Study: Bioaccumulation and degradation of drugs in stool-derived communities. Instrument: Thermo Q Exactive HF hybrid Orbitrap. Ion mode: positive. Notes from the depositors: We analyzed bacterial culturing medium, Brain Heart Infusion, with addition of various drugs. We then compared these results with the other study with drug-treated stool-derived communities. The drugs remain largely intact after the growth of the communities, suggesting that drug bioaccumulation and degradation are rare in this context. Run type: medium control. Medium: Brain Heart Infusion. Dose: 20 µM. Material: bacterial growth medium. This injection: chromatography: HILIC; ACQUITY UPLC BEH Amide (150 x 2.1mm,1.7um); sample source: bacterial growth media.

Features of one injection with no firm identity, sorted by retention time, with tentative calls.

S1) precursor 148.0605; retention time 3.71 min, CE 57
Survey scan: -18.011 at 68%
56.050 17 C3H6N+ (C2H4O4 lost)
84.045 100 C4H6NO+ (CH2O2 + H2O lost)
102.055 18 C4H8NO2+ (CH2O2 lost)
128.111 12
Which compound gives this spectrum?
Ion C5H10NO4+, likely [M+H]+ of C5H9NO4; structure open. (p = 0.89).
Chance of each structure for C5H9NO4 [M+H]+: 0.47 glutamic acid, NC(CCC(=O)O)C(=O)O | 0.04 4-Hydroxyglutamate semialdehyde, NC(CC(O)C=O)C(=O)O | 0.49 none of these

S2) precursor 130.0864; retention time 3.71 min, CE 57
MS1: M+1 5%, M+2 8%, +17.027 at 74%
56.050 11 C3H6N+ (C3H6O2 lost)
74.025 8
84.045 74 C4H6NO+ (C2H6O lost)
84.081 100 C5H10N+ (CH2O2 lost)
130.087 14 C6H12NO2+ precursor
What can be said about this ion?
Tentatively Pipecolic acid, O=C(O)C1CCCCN1 (C6H11NO2, [M+H]+). Likely class: Carboxylic acids and derivatives. (p = 0.70).
Chance of each structure for C6H11NO2 [M+H]+: 0.70 Pipecolic acid, O=C(O)C1CCCCN1 | 0.30 none of these

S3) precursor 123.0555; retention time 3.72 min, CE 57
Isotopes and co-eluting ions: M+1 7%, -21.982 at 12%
78.034 6 C5H4N+ (CH3NO lost)
80.050 43 C5H6N+ (HNCO lost)
80.055 7
96.045 16 C5H6NO+ (HCN lost)
123.055 100 C6H7N2O+ precursor
Annotation?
[M+H]+ of C6H6N2O; a weak lead is Nicotinamide, NC(=O)c1cccnc1 or something close to it. (p = 0.52).
Chance of each structure for C6H6N2O [M+H]+: 0.48 Nicotinamide, NC(=O)c1cccnc1 | 0.23 Isonicotinamide, NC(=O)c1ccncc1 | 0.29 none of these

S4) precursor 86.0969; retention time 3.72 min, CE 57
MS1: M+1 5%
56.050 6 C3H6N+ (C2H6 lost)
57.058 11
58.066 4 C3H8N+ (C2H4 lost)
63.079 2
69.034 21
69.070 39 C5H9+ (NH3 lost)
86.097 100 C5H12N+ precursor
Annotation?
Ion C5H12N+, likely [M+H]+ of C5H11N; structure open. (p = 0.79).
Chance of each structure for C5H11N [M+H]+: 0.15 pentan-2-imine, CCCC(C)=N | 0.10 Piperidine, C1CCNCC1 | 0.75 none of these

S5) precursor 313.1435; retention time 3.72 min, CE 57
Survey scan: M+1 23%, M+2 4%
65.039 13 C5H5+
78.896 5
83.995 4
91.055 100 C7H7+
102.941 4
149.023 30 C8H5O3+ (C11H16O lost)
What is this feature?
Likely Benzyl butyl phthalate, CCCCOC(=O)c1ccccc1C(=O)OCc1ccccc1 or a close isomer (C19H20O4, [M+H]+). Likely class: Benzene and substituted derivatives. (p = 0.84).
Chance of each structure for C19H20O4 [M+H]+: 0.84 Benzyl butyl phthalate, CCCCOC(=O)c1ccccc1C(=O)OCc1ccccc1 | 0.16 none of these

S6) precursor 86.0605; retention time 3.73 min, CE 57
56.050 9 C3H6N+ (CH2O lost)
57.058 15
58.066 5 C3H8N+ (CO lost)
59.042 2
68.050 4 C4H6N+ (H2O lost)
69.034 25 C4H5O+ (NH3 lost)
69.070 37
86.061 100 C4H8NO+ precursor
What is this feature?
Ion C4H8NO+, likely [M+H]+ of C4H7NO; structure open. (p = 0.95) The spectrum may be mixed.
Chance of each structure: 0.12 2-Pyrrolidinone, OC1=NCCC1 as [M+H]+ | 0.04 gamma-Aminobutyric acid, NCCCC(=O)O as [M+H-H2O]+ | 0.84 none of these

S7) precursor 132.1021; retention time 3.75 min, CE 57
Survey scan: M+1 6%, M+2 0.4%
69.070 6 C5H9+ (CH5NO2 lost)
86.097 100 C5H12N+ (CH2O2 lost)
Best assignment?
Ion C6H14NO2+, likely [M+H]+ of C6H13NO2; structure open. Likely class: Carboxylic acids and derivatives. (p = 0.83).
Chance of each structure for C6H13NO2 [M+H]+: 0.30 Norleucine, CCCCC(N)C(=O)O | 0.09 Leucine, CC(C)CC(N)C(=O)O | 0.61 none of these

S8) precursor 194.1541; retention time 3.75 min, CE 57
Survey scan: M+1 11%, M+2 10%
55.055 2 C4H7+ (C8H13NO lost)
67.055 4 C5H7+ (C7H13NO lost)
70.066 3 C4H8N+ (C8H12O lost)
79.055 3 C6H7+ (C6H13NO lost)
81.070 4 C6H9+ (C6H11NO lost)
84.045 2 C4H6NO+ (C8H14 lost)
84.081 1 C5H10N+ (C7H10O lost)
91.054 2 C7H7+ (C5H13NO lost)
93.070 3 C7H9+ (C5H11NO lost)
95.049 2 C6H7O+ (C6H13N lost)
98.060 3 C5H8NO+ (C7H12 lost)
107.049 2 C7H7O+ (C5H13N lost)
188.925 6
194.154 100 C12H20NO+ precursor
Which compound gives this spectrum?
Ion formula C12H20NO+; adduct and structure open. (p = 0.99)

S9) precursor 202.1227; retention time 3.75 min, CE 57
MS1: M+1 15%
103.054 5 C8H7+ (C5H9NO lost)
130.065 4 C9H8N+ (C4H8O lost)
131.073 9 C9H9N+•
132.969 7
145.089 12 C10H11N+•
159.069 11 C10H9NO+•
173.084 5
174.091 61 C11H12NO+ (C2H4 lost)
202.123 100 C13H16NO+ precursor
What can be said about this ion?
Tentatively 6-ethoxy-2,4-dimethylquinoline, CCOc1ccc2nc(C)cc(C)c2c1 (C13H15NO, [M+H]+). (p = 0.66).
Chance of each structure for C13H15NO [M+H]+: 0.66 6-ethoxy-2,4-dimethylquinoline, CCOc1ccc2nc(C)cc(C)c2c1 | 0.34 none of these

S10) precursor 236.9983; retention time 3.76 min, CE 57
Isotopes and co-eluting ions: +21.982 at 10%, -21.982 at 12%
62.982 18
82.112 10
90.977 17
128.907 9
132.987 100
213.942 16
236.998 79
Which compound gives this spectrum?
Reads as inorganic or metal-containing ion. (p = 0.80)

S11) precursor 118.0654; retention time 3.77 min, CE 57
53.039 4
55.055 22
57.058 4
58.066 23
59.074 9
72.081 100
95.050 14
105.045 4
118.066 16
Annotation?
Ion formula C8H8N+; adduct and structure open. Some main peaks are unassigned, so the spectrum may be mixed. The spectrum may be mixed.

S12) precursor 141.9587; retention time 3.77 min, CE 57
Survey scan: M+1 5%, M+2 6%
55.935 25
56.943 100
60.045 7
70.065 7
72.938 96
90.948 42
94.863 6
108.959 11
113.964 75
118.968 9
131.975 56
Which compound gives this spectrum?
Reads as inorganic or metal-containing ion. (p = 0.80)

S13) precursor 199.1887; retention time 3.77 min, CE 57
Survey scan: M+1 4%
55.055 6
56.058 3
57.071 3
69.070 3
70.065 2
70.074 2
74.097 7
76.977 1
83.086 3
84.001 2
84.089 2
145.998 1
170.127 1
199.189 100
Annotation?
Likely Azacyclotridecan-2-one, O=C1CCCCCCCCCCCN1 (C12H23NO, [M+H]+). What was isolated is the M+1 isotope of that ion. (p = 0.72)

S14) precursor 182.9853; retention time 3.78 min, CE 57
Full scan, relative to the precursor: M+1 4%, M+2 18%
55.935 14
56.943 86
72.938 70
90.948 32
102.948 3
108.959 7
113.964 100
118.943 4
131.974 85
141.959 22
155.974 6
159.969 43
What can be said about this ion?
Reads as inorganic or metal-containing ion. (p = 0.80)

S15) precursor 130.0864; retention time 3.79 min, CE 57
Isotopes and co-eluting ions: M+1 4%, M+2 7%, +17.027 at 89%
56.050 13 C3H6N+ (C3H6O2 lost)
57.079 5
84.045 50 C4H6NO+ (C2H6O lost)
84.081 100 C5H10N+ (CH2O2 lost)
130.086 20 C6H12NO2+ precursor
Best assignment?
Tentatively Pipecolic acid, O=C(O)C1CCCCN1 (C6H11NO2, [M+H]+). Likely class: Carboxylic acids and derivatives. (p = 0.70).
Chance of each structure for C6H11NO2 [M+H]+: 0.70 Pipecolic acid, O=C(O)C1CCCCN1 | 0.30 none of these

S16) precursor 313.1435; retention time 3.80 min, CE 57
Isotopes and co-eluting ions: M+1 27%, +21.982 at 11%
65.039 12 C5H5+
91.055 100 C7H7+
125.026 4
149.024 29 C8H5O3+ (C11H16O lost)
271.271 5
What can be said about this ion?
Likely Benzyl butyl phthalate, CCCCOC(=O)c1ccccc1C(=O)OCc1ccccc1 or a close isomer (C19H20O4, [M+H]+). Likely class: Benzene and substituted derivatives. (p = 0.85).
Chance of each structure for C19H20O4 [M+H]+: 0.85 Benzyl butyl phthalate, CCCCOC(=O)c1ccccc1C(=O)OCc1ccccc1 | 0.15 none of these

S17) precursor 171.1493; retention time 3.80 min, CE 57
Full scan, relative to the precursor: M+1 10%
50.953 12
55.055 17 C4H7+ (C5H12N2O lost)
72.045 93 C3H6NO+ (C6H13N lost)
83.086 24 C6H11+ (C3H8N2O lost)
89.071 63 C3H9N2O+ (C6H10 lost)
96.992 12
171.150 100 C9H19N2O+ precursor
What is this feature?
Ion C9H19N2O+, likely [M+H]+ of C9H18N2O; structure open. (p = 0.89).
Chance of each structure for C9H18N2O [M+H]+: 0.28 3-Cyclohexyl-1,1-dimethylurea, CN(C)C(=O)NC1CCCCC1 | 0.72 none of these
